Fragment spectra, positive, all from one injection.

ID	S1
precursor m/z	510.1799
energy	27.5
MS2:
55.019 5.20 <C3H3O+>
79.055 6.70 <C6H7+>
91.055 39.40 <C7H7+>
93.034 9.10 <C6H5O+>
93.070 6.60 <C7H9+>
95.050 5.90 <C6H7O+>
103.055 10.00 <C8H7+>
105.034 7.80 <C7H5O+>
105.070 5.90 <C8H9+>
106.042 16.30 <C7H6O+•>
107.049 6.50 <C7H7O+>
109.065 7.70 <C7H9O+>
119.050 36.30 <C8H7O+>
121.065 26.29 <C8H9O+>
125.060 5.70 <C7H9O2+>
131.049 13.20 <C9H7O+>
137.060 6.60 <C8H9O2+>
147.044 13.50 <C9H7O2+>
149.060 34.20 <C9H9O2+>
151.076 16.89 <C9H11O2+>
153.091 8.70 <C9H13O2+>
161.060 31.91 <C10H9O2+>
162.068 7.50
167.071 47.19 <C9H11O3+>
175.076 10.70 <C11H11O2+>
177.055 24.10 <C10H9O3+>
179.070 19.20 <C10H11O3+>
180.078 6.70
181.086 15.20 <C10H13O3+>
187.076 12.00 <C12H11O2+>
191.070 20.00 <C11H11O3+>
192.078 7.60
205.086 40.60 <C12H13O3+>
209.081 100.00 <C11H13O4+>
223.043 8.00 <C11H11O3S+>
235.096 10.80
END
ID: Tentative composition C24H32NO9S+. Confidence 0.79.

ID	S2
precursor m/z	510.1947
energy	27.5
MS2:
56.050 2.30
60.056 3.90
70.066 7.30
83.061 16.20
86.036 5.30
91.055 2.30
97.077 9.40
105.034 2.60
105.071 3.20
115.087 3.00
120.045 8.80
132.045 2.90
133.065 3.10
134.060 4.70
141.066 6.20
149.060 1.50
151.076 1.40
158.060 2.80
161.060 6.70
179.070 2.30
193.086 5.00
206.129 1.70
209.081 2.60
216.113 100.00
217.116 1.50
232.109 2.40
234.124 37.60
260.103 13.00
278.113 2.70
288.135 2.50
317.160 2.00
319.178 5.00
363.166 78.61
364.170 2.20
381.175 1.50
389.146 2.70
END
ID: Small ions: 141.066 C6H9N2O2+, 97.077 C5H9N2+, 83.061 C4H7N2+. Formula: undetermined. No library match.

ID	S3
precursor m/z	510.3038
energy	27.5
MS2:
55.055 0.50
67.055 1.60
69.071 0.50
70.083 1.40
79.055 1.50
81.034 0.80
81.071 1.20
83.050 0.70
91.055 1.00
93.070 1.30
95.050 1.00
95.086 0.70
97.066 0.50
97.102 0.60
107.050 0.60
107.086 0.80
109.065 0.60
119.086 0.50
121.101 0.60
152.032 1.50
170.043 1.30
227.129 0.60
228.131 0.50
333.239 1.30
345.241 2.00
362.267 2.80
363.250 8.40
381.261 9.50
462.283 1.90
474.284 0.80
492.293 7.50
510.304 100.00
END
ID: Losses from the precursor: H2O to 492.293, C5H7NO3 to 381.261. Small ions: 121.101 C9H13+, 119.086 C9H11+, 109.065 C7H9O+, 107.086 C8H11+, 107.050 C7H7O+, 97.102 C7H13+, 95.086 C7H11+, 95.050 C6H7O+, 93.070 C7H9+, 91.055 C7H7+, 83.050 C5H7O+, 69.071 C5H9+. Formula: undetermined. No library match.

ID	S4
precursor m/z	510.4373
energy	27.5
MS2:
55.055 2.80
57.071 34.50 <C4H9+>
67.055 3.30
69.071 5.50 <C5H9+>
71.086 29.81 <C5H11+>
73.066 4.90 <C4H9O+>
81.034 3.60
82.064 2.10
83.086 3.80
85.102 18.10 <C6H13+>
87.045 3.80
89.060 100.00
91.055 3.10
95.060 2.00
95.086 2.60
97.102 5.50 <C7H13+>
99.117 2.00
133.086 48.51
177.112 17.60
195.123 2.60
207.144 1.90
211.242 3.00
239.149 2.60
283.175 19.30 <C12H27O7+>
291.348 2.40
299.294 6.00
492.373 3.50
493.412 11.00 <C27H57O7+ loss of NH3>
END
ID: Tentatively CCCCCCCCCCCCCCCOCCOCCOCCOCCOCCOCCO or a related isomer (C27H56O7, [M+NH4]+). Likely class: Organooxygen compounds. Confidence 0.64.
Possible structures for C27H56O7 [M+NH4]+ (probability): CCCCCCCCCCCCCCCOCCOCCOCCOCCOCCOCCO (64%); not listed (36%)

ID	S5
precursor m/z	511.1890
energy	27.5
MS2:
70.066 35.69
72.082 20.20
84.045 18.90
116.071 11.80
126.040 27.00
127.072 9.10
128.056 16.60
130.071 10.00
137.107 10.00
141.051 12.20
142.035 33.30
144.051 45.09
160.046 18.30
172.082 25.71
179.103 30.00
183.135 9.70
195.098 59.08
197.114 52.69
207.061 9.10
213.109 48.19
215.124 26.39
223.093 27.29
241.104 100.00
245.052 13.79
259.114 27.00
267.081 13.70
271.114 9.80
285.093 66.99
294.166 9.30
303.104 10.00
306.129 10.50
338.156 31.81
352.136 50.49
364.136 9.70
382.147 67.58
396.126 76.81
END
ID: Losses from the precursor: C5H7NO3 to 382.147. Small ions: 137.107 C8H13N2+, 116.071 C5H10NO2+, 84.045 C4H6NO+. Often a marker: 84.045 (glutamate or glutamine fragment); isomers are possible. Formula: undetermined. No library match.

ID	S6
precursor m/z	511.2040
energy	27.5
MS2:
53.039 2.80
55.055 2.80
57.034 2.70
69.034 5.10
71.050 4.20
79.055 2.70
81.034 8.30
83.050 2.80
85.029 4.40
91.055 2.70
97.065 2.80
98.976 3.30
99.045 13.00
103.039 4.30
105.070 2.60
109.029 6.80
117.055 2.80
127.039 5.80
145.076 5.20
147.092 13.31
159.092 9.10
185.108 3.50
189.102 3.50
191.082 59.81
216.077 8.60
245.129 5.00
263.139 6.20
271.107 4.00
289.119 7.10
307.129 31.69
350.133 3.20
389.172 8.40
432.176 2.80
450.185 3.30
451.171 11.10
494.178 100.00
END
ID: Losses from the precursor: NH3 to 494.178. Candidate ion formulas, none certain: C22H31N4O10+ (90% of fragment height). If C22H31N4O10+: main product ions: 494.178 C22H28N3O10+, 451.171 C21H27N2O9+, 389.172 C20H25N2O6+, 307.129 C15H19N2O5+, 289.119 C15H17N2O4+, 263.139 C14H19N2O3+, 245.129 C14H17N2O2+, 216.077 C11H10N3O2+, 191.082 C10H11N2O2+, 159.092 C10H11N2+, 147.092 C9H11N2+, 145.076 C9H9N2+, 127.039 C6H7O3+, 109.029 C6H5O2+, 103.039 C4H7O3+, 99.045 C5H7O2+, 85.029 C4H5O2+, 81.034 C5H5O+, 71.050 C4H7O+, 69.034 C4H5O+. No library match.

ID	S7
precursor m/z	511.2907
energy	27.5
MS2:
55.055 10.30 <C4H7+>
57.034 16.60 <C3H5O+>
61.029 17.70 <C2H5O2+>
67.055 25.71 <C5H7+>
69.034 8.50 <C4H5O+>
69.071 5.60 <C5H9+>
73.029 7.00 <C3H5O2+>
79.055 23.21 <C6H7+>
81.034 15.30 <C5H5O+>
81.071 23.10 <C6H9+>
83.050 7.30 <C5H7O+>
83.086 6.80 <C6H11+>
85.029 16.20 <C4H5O2+>
91.040 8.20 <C3H7O3+>
91.055 29.20 <C7H7+>
93.070 26.10 <C7H9+>
95.050 7.50 <C6H7O+>
95.086 14.10 <C7H11+>
97.029 12.20 <C5H5O2+>
97.065 6.90 <C6H9O+>
99.045 7.30 <C5H7O2+>
105.070 22.00 <C8H9+>
107.086 13.40 <C8H11+>
109.065 5.40 <C7H9O+>
109.102 10.60 <C8H13+>
117.070 11.60 <C9H9+>
119.086 16.50 <C9H11+>
121.101 11.70 <C9H13+>
127.039 5.40 <C6H7O3+>
131.086 13.10 <C10H11+>
133.101 13.50 <C10H13+>
145.102 9.70 <C11H13+>
219.175 100.00 <C15H23O+>
275.201 16.30 <C18H27O2+>
349.237 13.90 <C21H33O4+>
511.288 34.59 <C27H43O9+ precursor>
END
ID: Tentative composition C27H43O9+. Confidence 0.78.

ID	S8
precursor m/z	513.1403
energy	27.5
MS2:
53.040 8.70 <C4H5+>
70.066 4.00
81.034 37.89 <C5H5O+>
84.081 2.60
97.029 2.60
99.044 2.90
109.029 100.00 <C6H5O2+>
127.039 2.70
175.076 5.90 <C11H11O2+>
201.055 2.60
205.066 3.20
219.066 3.10
220.052 8.10
222.068 5.10
233.082 4.10 <C13H13O4+>
235.076 17.30 <C16H11O2+>
237.091 13.00 <C16H13O2+>
245.045 5.20 <C13H9O5+>
248.049 3.60
250.063 3.80
263.071 19.80 <C17H11O3+>
265.051 4.90 <C16H9O4+>
265.086 20.90 <C17H13O3+>
280.073 8.10
291.066 5.50 <C18H11O4+>
297.112 10.70 <C18H17O4+>
308.068 4.10
313.108 3.00
322.082 4.80
323.092 82.62 <C19H15O5+>
340.095 25.39 <C19H16O6+•>
341.103 12.60 <C19H17O6+>
427.165 9.40
431.113 4.60 <C25H19O7+ loss of CH6O4>
449.124 18.30 <C25H21O8+ loss of CH2O2 + H2O>
513.137 4.40 <C26H25O11+ precursor>
END
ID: Tentative composition C26H25O11+. Confidence 0.77.

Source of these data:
Organism listed for the study: Juncus setchuensis
Mass spectrometer: Q Exactive
Study: Reference metabolome of Juncus setchuensis, several tissues, redundant spectra removed
